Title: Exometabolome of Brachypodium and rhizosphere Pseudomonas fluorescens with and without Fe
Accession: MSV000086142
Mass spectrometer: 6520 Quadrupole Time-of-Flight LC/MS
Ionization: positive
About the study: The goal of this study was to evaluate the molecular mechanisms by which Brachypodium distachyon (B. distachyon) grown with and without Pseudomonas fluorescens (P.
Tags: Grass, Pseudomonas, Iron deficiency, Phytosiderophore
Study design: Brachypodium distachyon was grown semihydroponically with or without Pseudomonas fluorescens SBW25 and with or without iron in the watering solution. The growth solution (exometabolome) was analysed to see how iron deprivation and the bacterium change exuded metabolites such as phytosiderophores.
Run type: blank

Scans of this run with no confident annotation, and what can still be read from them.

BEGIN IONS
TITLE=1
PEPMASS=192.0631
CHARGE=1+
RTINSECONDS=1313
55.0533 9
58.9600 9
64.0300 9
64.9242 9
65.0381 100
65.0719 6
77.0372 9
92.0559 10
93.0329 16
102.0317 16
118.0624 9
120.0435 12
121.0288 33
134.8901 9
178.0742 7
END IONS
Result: Tentative composition C10H10NO3+. This spectrum alone may not be enough to confirm it.
Fragment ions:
  55.0533 = C4H7+ loss of C6H3NO3
  65.0381 = C5H5+ loss of C5H5NO3
  77.0372 = C6H5+ loss of C4H5NO3
  93.0329 = C6H5O+ loss of C4H5NO2
  120.0435 = C7H6NO+ loss of C3H4O2

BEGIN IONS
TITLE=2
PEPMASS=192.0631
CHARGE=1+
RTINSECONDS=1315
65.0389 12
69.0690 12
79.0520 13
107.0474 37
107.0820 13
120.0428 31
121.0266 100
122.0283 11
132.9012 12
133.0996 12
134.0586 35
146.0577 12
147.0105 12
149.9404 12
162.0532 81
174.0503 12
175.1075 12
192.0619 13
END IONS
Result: Tentative composition C10H10NO3+. This scan alone may not settle the call.
Fragment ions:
  65.0389 = C5H5+ loss of C5H5NO3
  107.0474 = C7H7O+ loss of C3H3NO2
  120.0428 = C7H6NO+ loss of C3H4O2
  121.0266 = C7H5O2+ loss of C3H5NO
  134.0586 = C8H8NO+ loss of C2H2O2
  162.0532 = C9H8NO2+ loss of CH2O
  192.0619 = precursor

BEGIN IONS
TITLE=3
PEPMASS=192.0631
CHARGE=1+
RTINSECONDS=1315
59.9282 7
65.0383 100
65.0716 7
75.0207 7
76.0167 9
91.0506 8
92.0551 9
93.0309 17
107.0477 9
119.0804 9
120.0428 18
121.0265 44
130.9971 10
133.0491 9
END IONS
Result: Tentative composition C10H10NO3+. This scan alone may not settle the call.
Fragment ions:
  65.0383 = C5H5+ loss of C5H5NO3
  107.0477 = C7H7O+ loss of C3H3NO2
  120.0428 = C7H6NO+ loss of C3H4O2
  121.0265 = C7H5O2+ loss of C3H5NO

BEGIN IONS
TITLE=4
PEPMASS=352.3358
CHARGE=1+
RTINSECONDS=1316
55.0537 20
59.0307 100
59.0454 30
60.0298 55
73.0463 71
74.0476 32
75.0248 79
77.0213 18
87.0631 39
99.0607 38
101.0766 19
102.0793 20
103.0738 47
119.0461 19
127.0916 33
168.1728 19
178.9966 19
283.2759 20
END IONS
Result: By mass alone: 55.0537 C4H7+. No confident formula. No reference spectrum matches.

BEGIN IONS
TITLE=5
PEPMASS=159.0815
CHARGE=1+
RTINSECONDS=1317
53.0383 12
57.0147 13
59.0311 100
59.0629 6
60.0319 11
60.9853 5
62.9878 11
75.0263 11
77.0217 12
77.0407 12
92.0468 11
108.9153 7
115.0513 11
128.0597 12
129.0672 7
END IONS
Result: By mass alone: 53.0383 C4H5+. No confident formula. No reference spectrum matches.

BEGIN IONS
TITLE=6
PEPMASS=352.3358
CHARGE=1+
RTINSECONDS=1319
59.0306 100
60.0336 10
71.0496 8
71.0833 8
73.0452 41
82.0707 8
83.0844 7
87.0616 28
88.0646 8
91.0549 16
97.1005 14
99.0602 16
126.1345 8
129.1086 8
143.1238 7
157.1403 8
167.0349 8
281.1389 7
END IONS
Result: By mass alone: 97.1005 C7H13+, 83.0844 C6H11+, 71.0496 C4H7O+. No confident formula. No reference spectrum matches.

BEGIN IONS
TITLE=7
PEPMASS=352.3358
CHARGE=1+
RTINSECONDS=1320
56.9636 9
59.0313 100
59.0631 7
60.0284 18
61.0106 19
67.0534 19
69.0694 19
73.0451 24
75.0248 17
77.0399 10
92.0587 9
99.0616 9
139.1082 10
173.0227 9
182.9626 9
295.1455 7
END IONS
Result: By mass alone: 69.0694 C5H9+, 67.0534 C5H7+. No confident formula. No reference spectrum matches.

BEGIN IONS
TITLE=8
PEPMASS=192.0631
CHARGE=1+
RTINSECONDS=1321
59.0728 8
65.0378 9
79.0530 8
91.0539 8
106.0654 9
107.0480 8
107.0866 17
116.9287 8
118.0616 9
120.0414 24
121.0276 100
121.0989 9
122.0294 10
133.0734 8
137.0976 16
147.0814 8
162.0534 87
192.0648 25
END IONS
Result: C10H10NO3+; most likely C10H9NO3 as [M+H]+. No structure assigned. This scan alone may not settle the call.
Fragment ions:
  65.0378 = C5H5+ loss of C5H5NO3
  79.0530 = C6H7+ loss of C4H3NO3
  91.0539 = C7H7+ loss of C3H3NO3
  107.0480 = C7H7O+ loss of C3H3NO2
  121.0276 = C7H5O2+ loss of C3H5NO
  162.0534 = C9H8NO2+ loss of CH2O
  192.0648 = precursor

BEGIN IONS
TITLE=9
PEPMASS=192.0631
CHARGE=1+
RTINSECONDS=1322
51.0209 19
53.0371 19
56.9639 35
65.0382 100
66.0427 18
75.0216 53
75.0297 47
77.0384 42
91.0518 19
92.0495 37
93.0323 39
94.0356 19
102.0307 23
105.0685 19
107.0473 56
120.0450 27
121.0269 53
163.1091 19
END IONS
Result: Tentative composition C10H10NO3+. This scan alone may not settle the call.
Fragment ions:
  53.0371 = C4H5+ loss of C6H5NO3
  65.0382 = C5H5+ loss of C5H5NO3
  77.0384 = C6H5+ loss of C4H5NO3
  92.0495 = C6H6N+ loss of C4H4O3
  93.0323 = C6H5O+ loss of C4H5NO2
  105.0685 = C8H9+ loss of C2HNO3
  107.0473 = C7H7O+ loss of C3H3NO2
  121.0269 = C7H5O2+ loss of C3H5NO

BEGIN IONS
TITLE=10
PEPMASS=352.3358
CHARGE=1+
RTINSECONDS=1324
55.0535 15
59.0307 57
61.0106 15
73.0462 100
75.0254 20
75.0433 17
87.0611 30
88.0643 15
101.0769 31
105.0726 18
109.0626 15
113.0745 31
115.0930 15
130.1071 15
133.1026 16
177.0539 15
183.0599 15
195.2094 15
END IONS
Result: By mass alone: 75.0433 C3H7O2+, 55.0535 C4H7+. No confident formula. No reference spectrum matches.

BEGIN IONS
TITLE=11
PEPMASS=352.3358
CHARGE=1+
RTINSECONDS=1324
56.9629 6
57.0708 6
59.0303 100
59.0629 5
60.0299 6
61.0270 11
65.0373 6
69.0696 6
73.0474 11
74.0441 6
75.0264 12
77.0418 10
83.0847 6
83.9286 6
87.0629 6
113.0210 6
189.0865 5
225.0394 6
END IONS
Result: By mass alone: 83.0847 C6H11+, 69.0696 C5H9+, 65.0373 C5H5+, 61.0270 C2H5O2+. No confident formula. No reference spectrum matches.

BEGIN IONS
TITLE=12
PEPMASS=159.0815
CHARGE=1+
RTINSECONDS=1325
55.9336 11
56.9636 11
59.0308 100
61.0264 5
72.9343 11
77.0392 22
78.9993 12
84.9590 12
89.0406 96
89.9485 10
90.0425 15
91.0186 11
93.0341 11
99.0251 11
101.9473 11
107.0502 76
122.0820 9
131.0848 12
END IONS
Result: Precursor loses C5H8 to 91.0186. By mass alone: 131.0848 C10H11+. No confident formula. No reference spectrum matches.

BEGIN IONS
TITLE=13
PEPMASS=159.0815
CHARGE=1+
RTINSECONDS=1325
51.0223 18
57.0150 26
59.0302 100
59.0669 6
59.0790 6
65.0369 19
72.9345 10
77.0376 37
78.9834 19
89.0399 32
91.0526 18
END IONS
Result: By mass alone: 51.0223 C4H3+. No confident formula. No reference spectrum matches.

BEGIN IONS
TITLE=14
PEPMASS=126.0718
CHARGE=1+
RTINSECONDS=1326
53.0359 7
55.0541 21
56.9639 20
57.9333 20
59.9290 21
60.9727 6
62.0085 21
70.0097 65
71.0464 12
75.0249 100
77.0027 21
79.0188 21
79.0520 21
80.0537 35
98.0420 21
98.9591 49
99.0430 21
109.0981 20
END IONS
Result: Reads as inorganic or metal-containing ion. This scan alone may not settle the call.

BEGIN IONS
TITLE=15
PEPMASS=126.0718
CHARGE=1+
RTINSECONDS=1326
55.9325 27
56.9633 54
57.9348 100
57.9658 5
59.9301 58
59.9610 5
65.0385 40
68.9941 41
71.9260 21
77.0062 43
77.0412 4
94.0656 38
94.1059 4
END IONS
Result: Reads as inorganic or metal-containing ion. This scan alone may not settle the call.
